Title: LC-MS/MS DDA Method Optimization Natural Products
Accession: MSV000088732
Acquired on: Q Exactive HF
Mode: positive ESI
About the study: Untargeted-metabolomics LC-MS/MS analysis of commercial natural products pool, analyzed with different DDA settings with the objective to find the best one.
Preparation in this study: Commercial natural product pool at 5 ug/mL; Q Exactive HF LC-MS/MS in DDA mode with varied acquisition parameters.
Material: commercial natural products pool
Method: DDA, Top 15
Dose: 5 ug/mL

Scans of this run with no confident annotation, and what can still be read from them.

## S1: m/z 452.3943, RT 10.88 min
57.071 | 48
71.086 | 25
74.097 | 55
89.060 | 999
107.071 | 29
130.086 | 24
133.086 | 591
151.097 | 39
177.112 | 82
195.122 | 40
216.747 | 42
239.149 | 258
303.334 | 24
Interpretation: [M+NH4]+ of C24H50O6; probably CCCCCCCCCCCCCCOCCOCCOCCOCCOCCO or a near isomer.
Annotated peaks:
  57.071 C4H9+
  239.149 C10H23O6+
Chance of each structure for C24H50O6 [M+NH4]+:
  74% CCCCCCCCCCCCCCOCCOCCOCCOCCOCCO
  26% something else

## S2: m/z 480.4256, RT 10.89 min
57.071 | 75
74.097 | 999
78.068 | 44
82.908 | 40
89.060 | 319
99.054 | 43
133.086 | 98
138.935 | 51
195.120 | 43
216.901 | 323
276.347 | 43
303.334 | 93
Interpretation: Best ion formula, uncertain: C26H58NO6+.
Annotated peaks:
  57.071 C4H9+

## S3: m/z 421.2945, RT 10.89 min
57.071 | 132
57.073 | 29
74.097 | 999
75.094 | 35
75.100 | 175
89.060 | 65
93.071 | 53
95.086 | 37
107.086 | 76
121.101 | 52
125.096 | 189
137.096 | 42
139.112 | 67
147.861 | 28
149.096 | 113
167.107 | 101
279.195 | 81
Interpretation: Best ion formula, uncertain: C25H41O5+. A better scan would help confirm this. Much of the strong signal is not assigned to this ion.

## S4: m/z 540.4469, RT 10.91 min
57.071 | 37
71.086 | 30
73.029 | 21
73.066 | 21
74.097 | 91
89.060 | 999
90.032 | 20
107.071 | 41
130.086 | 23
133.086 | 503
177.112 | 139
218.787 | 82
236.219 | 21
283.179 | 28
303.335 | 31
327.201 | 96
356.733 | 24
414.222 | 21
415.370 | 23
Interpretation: [M+NH4]+ of C28H58O8; a weak lead is CCCCCCCCCCCCCCOCCOCCOCCOCCOCCOCCOCCO or something close to it.
Annotated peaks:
  107.071 C4H11O3+
  327.201 C14H31O8+
Chance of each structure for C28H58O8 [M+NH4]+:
  58% CCCCCCCCCCCCCCOCCOCCOCCOCCOCCOCCOCCO
  42% something else

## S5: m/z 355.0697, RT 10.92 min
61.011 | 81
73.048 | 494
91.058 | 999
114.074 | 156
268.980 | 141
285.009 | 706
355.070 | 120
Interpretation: Likely siloxane background ion.

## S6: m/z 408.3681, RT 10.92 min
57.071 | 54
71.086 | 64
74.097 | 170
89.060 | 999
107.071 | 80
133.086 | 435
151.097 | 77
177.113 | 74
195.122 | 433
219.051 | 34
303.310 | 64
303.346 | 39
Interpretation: [M+NH4]+ of C22H46O5; a weak lead is 2-[2-[2-(2-tetradecoxyethoxy)ethoxy]ethoxy]ethanol, CCCCCCCCCCCCCCOCCOCCOCCOCCO or something close to it. Class: Organooxygen compounds.
Annotated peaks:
  57.071 C4H9+
  71.086 C5H11+
  107.071 C4H11O3+
  151.097 C6H15O4+
  195.122 C8H19O5+
Chance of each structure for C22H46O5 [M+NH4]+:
  64% 2-[2-[2-(2-tetradecoxyethoxy)ethoxy]ethoxy]ethanol, CCCCCCCCCCCCCCOCCOCCOCCOCCO
  36% something else

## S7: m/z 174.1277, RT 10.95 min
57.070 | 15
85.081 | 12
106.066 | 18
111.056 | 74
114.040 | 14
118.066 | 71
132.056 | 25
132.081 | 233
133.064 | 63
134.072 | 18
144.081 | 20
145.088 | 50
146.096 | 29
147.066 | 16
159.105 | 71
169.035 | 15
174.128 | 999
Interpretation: [M+H]+ of C12H15N, probably 2,2,4-Trimethyl-1,2-dihydroquinoline, CC1=CC(C)(C)Nc2ccccc21.
Annotated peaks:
  57.070 C4H9+ loss of C8H7N
  106.066 C7H8N+ loss of C5H8
  118.066 C8H8N+ loss of C4H8
  132.081 C9H10N+ loss of C3H6
  144.081 C10H10N+ loss of C2H6
  145.088 C10H11N+•
  146.096 C10H12N+ loss of C2H4
  159.105 C11H13N+•
  174.128 C12H16N+ (precursor)
Chance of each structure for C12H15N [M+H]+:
  84% 2,2,4-Trimethyl-1,2-dihydroquinoline, CC1=CC(C)(C)Nc2ccccc21
  16% something else

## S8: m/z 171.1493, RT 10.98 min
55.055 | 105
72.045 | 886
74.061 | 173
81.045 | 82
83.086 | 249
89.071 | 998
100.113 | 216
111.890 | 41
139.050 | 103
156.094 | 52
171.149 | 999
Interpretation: C9H19N2O+; most likely C9H18N2O as [M+H]+. No structure assigned.
Annotated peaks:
  55.055 C4H7+ loss of C5H12N2O
  72.045 C3H6NO+ loss of C6H13N
  74.061 C3H8NO+ loss of C6H11N
  81.045 C4H5N2+ loss of C5H14O
  83.086 C6H11+ loss of C3H8N2O
  89.071 C3H9N2O+ loss of C6H10
  100.113 C6H14N+ loss of C3H5NO
  171.149 C9H19N2O+ (precursor)
Chance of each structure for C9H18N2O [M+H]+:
  15% 3-Cyclohexyl-1,1-dimethylurea, CN(C)C(=O)NC1CCCCC1
  85% something else

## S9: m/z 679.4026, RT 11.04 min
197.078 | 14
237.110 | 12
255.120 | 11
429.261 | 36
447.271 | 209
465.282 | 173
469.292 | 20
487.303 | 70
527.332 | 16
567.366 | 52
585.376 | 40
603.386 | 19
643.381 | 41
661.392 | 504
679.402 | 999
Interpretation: [M+Na]+ of C35H60O11; a weak lead is Monensin B, COC(C(C)C(=O)O)C(C)C1OC2(CCC(C)(C3CCC(C)(C4OC(C5OC(O)(CO)C(C)CC5C)CC4C)O3)O2)CC(O)C1C or something close to it.
Annotated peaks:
  429.261 C24H38NaO5+
  447.271 C24H40NaO6+
  465.282 C24H42NaO7+
  487.303 C27H44NaO6+ loss of C8H16O5
  585.376 C33H54NaO7+ loss of C2H6O4
  661.392 C35H58NaO10+ loss of H2O
  679.402 C35H60NaO11+ (precursor)
Chance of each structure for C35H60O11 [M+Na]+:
  43% Monensin B, COC(C(C)C(=O)O)C(C)C1OC2(CCC(C)(C3CCC(C)(C4OC(C5OC(O)(CO)C(C)CC5C)CC4C)O3)O2)CC(O)C1C
  57% something else

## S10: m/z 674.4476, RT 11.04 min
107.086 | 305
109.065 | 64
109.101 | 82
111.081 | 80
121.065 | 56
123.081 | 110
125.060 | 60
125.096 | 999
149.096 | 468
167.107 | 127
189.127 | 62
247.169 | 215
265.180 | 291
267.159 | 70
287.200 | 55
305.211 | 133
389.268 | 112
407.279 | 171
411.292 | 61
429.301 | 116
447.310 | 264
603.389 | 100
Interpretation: [M+NH4]+ of C35H60O11; a weak lead is Monensin B, COC(C(C)C(=O)O)C(C)C1OC2(CCC(C)(C3CCC(C)(C4OC(C5OC(O)(CO)C(C)CC5C)CC4C)O3)O2)CC(O)C1C or something close to it.
Annotated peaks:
  107.086 C8H11+
  109.065 C7H9O+
  109.101 C8H13+
  111.081 C7H11O+
  121.065 C8H9O+
  123.081 C8H11O+
  125.060 C7H9O2+
  125.096 C8H13O+
  149.096 C10H13O+
  167.107 C10H15O2+
  189.127 C13H17O+
  247.169 C16H23O2+
  265.180 C16H25O3+
  267.159 C15H23O4+
  287.200 C19H27O2+
  305.211 C19H29O3+
  407.279 C24H39O5+
  603.389 C35H55O8+ loss of H9NO3
Chance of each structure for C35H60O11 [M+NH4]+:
  42% Monensin B, COC(C(C)C(=O)O)C(C)C1OC2(CCC(C)(C3CCC(C)(C4OC(C5OC(O)(CO)C(C)CC5C)CC4C)O3)O2)CC(O)C1C
  5% CCC1(C2OC(C3OC(O)(CO)C(C)CC3C)CC2C)CCC(C2(C)CCC3(CC(O)C(C)C(C(C)C(O)C(C)C(=O)O)O3)O2)O1
  53% something else

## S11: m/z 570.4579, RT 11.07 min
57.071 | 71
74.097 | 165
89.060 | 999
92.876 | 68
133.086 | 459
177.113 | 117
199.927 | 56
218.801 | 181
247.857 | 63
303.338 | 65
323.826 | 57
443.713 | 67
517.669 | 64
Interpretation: Best ion formula, uncertain: C29H64NO9+.
Annotated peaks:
  57.071 C4H9+
  89.060 C4H9O2+
  133.086 C6H13O3+
  177.113 C8H17O4+
Chance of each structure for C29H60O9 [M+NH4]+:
  19% CCCCCCCCCCCCCOCCOCCOCCOCCOCCOCCOCCOCCO
  81% something else

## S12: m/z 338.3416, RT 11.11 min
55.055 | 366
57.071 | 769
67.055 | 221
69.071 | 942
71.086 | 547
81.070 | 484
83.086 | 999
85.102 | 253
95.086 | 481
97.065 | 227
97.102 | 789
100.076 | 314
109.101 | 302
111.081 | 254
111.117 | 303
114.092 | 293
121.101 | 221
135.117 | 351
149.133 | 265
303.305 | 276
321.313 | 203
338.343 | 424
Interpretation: C22H44NO+; most likely C22H43NO as [M+H]+. No structure assigned.
Annotated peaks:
  55.055 C4H7+
  57.071 C4H9+
  67.055 C5H7+
  69.071 C5H9+
  71.086 C5H11+
  81.070 C6H9+
  83.086 C6H11+
  85.102 C6H13+
  95.086 C7H11+
  97.065 C6H9O+
  97.102 C7H13+
  100.076 C5H10NO+
  109.101 C8H13+
  111.081 C7H11O+
  111.117 C8H15+
  114.092 C6H12NO+
  121.101 C9H13+
  135.117 C10H15+
  149.133 C11H17+ loss of C11H27NO
  303.305 C22H39+ loss of H2O + NH3
  338.343 C22H44NO+ (precursor)

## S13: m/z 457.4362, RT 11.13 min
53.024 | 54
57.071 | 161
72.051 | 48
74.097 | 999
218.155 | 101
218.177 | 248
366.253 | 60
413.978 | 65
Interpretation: Fragments with one fitting formula: 74.097 C4H12N+. Candidate ion formulas, none certain: C27H57N2O3+ (42% of fragment height).

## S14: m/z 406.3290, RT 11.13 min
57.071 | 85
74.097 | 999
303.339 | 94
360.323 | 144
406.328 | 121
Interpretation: Best ion formula, uncertain: C23H45NNaO3+. A better scan would help confirm this.
Annotated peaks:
  57.071 C4H9+
  74.097 C4H12N+
  360.323 C22H43NNaO+ loss of CH2O2
  406.328 C23H45NNaO3+ (precursor)
Chance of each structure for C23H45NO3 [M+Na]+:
  21% Serinolamide A, CCCCCCCCCCCCCC=CCCC(=O)N(C)C(CO)COC
  79% something else

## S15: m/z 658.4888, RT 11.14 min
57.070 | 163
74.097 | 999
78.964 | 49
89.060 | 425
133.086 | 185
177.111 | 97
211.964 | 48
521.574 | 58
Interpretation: Fragments with one fitting formula: 133.086 C6H13O3+, 89.060 C4H9O2+, 57.070 C4H9+. Possible markers: 133.086 (polyethylene glycol unit), 89.060 (polyethylene glycol unit).

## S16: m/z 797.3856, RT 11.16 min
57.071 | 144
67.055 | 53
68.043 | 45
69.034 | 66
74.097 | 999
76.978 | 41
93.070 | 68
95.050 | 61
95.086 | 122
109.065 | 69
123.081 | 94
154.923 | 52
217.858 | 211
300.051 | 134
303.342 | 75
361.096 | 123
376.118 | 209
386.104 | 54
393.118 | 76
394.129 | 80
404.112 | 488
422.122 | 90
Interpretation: Best ion formula, uncertain: C42H57N2O13+. A better scan would help confirm this.
Annotated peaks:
  57.071 C4H9+
  67.055 C5H7+
  69.034 C4H5O+
  74.097 C4H12N+
  93.070 C7H9+
  95.050 C6H7O+
  95.086 C7H11+
  109.065 C7H9O+
  123.081 C8H11O+
  300.051 C15H10NO6+
  361.096 C21H15NO5+•
  376.118 C22H18NO5+
  393.118 C19H21O9+
  394.129 C22H20NO6+
  404.112 C23H18NO6+

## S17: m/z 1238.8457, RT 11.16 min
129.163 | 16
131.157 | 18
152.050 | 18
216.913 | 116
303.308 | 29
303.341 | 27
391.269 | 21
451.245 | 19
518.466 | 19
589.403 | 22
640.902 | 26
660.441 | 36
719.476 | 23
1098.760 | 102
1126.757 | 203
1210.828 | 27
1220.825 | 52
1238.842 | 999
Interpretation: [M+Na]+ of C63H113N11O12; a weak lead is CC=CCC(C)C(O)C1C(=O)NC(CC)C(=O)N(C)CC(=O)N(C)C(CC(C)CC)C(=O)NC(C(C)C)C(=O)N(C)C(CC(C)C)C(=O)NC(C)C(=O)NC(C)C(=O)N(C)C(CC(C)C)C(=O)N(C)C(CC(C)C)C(=O)N(C)C(C(C)C)C(=O)N1C or something close to it. Class: Peptidomimetics.
Annotated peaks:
  152.050 C11H6N+
  1126.757 C56H101N11NaO11+ loss of C7H12O
  1210.828 C62H111N10NaO12+•
  1238.842 C63H113N11NaO12+ (precursor)
Chance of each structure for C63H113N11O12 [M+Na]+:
  22% Alisporivir, CC=CCC(C)C(O)C1C(=O)NC(CC)C(=O)N(C)C(C)C(=O)N(CC)C(C(C)C)C(=O)NC(C(C)C)C(=O)N(C)C(CC(C)C)C(=O)NC(C)C(=O)NC(C)C(=O)N(C)C(CC(C)C)C(=O)N(C)C(CC(C)C)C(=O)N(C)C(C(C)C)C(=O)N1C
  17% CC=CCC(C)C(O)C1C(=O)NC(CC)C(=O)N(C)C(C)C(=O)N(C)C(CC(C)C)C(=O)NC(C(C)C)C(=O)N(C)C(CC(C)C)C(=O)NC(C)C(=O)NC(C)C(=O)N(C)C(CC(C)C)C(=O)N(C)C(CC(C)C)C(=O)N(C)C(C(C)C)C(=O)N1C
  8% CC=CCC(C)C(O)C1C(=O)NC(CC)C(=O)N(C)CC(=O)N(C)C(CC(C)CC)C(=O)NC(C(C)C)C(=O)N(C)C(CC(C)C)C(=O)NC(C)C(=O)NC(C)C(=O)N(C)C(CC(C)C)C(=O)N(C)C(CC(C)C)C(=O)N(C)C(C(C)C)C(=O)N1C
  7% CC=CCC(C)C(O)C1C(=O)NC(CC)C(=O)N(C)CC(=O)N(C)C(CCC(C)C)C(=O)NC(C(C)C)C(=O)N(C)C(CC(C)C)C(=O)NC(C)C(=O)NC(C)C(=O)N(C)C(CC(C)C)C(=O)N(C)C(CC(C)C)C(=O)N(C)C(C(C)C)C(=O)N1C
  6% CC=CCC(C)C(O)C1C(=O)NC(CC)C(=O)N(C)CC(=O)N(C)C(CC(C)C)C(=O)NC(C(C)C)C(=O)N(C)C(CC(C)C)C(=O)NC(C)C(=O)N(C)C(C)C(=O)N(C)C(CC(C)C)C(=O)N(C)C(CC(C)C)C(=O)N(C)C(C(C)C)C(=O)N1C
  40% something else

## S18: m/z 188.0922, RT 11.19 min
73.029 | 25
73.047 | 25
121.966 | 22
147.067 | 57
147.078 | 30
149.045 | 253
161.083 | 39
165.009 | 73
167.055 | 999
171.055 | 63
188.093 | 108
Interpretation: Likely siloxane background ion.

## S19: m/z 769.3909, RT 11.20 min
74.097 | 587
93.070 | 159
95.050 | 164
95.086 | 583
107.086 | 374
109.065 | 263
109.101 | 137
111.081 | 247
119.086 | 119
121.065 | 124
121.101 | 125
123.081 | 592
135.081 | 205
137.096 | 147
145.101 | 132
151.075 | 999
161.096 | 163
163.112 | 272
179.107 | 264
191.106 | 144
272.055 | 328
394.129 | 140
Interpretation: [M+H]+ of C41H56N2O12; a weak lead is CCCNCc1c2c(O)c3c(O)c(C)c4c(c3c1O)C(=O)C(C)(OC=CC(OC)C(C)C(OC(C)=O)C(C)C(O)C(C)C(O)C(C)C=CC=C(C)C(=O)N2)O4 or something close to it.
Annotated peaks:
  74.097 C4H12N+
  93.070 C7H9+
  95.050 C6H7O+
  95.086 C7H11+
  107.086 C8H11+
  109.065 C7H9O+
  109.101 C8H13+
  111.081 C7H11O+
  119.086 C9H11+
  121.065 C8H9O+
  121.101 C9H13+
  123.081 C8H11O+
  135.081 C9H11O+
  137.096 C9H13O+
  145.101 C11H13+
  151.075 C9H11O2+
  161.096 C11H13O+
  163.112 C11H15O+
  179.107 C11H15O2+
  191.106 C12H15O2+
  272.055 C14H10NO5+
  394.129 C22H20NO6+
Chance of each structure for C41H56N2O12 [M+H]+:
  29% CCN(CC)C(=O)COc1cc2c(O)c3c(O)c(C)c4c(c13)C(=O)C(C)(OC=CC(OC)C(C)C(O)C(C)C(O)C(C)C(O)C(C)C=CC=C(C)C(=O)N2)O4
  7% CCCNCc1c2c(O)c3c(O)c(C)c4c(c3c1O)C(=O)C(C)(OC=CC(OC)C(C)C(OC(C)=O)C(C)C(O)C(C)C(O)C(C)C=CC=C(C)C(=O)N2)O4
  64% something else

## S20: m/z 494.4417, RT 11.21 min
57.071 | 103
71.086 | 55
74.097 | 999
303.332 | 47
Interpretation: Best ion formula, uncertain: C27H60NO6+. A better scan would help confirm this.
Annotated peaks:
  57.071 C4H9+
  71.086 C5H11+

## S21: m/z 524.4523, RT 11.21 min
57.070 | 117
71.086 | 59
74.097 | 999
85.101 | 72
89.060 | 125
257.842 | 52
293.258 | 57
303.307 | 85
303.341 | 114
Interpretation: The ion is C28H62NO7+. A better scan would help confirm this.
Annotated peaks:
  57.070 C4H9+
  71.086 C5H11+
  85.101 C6H13+

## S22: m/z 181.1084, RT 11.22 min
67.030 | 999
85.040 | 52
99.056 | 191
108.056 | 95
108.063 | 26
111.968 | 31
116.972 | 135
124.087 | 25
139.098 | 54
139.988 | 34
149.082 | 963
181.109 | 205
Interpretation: Best ion formula, uncertain: C8H13N4O+.
Annotated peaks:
  67.030 C3H3N2+ loss of C5H10N2O
  85.040 C3H5N2O+ loss of C5H8N2
  99.056 C4H7N2O+ loss of C4H6N2
  108.056 C5H6N3+ loss of C3H7NO
  139.098 C6H11N4+ loss of C2H2O
  149.082 C7H9N4+ loss of CH4O
  181.109 C8H13N4O+ (precursor)
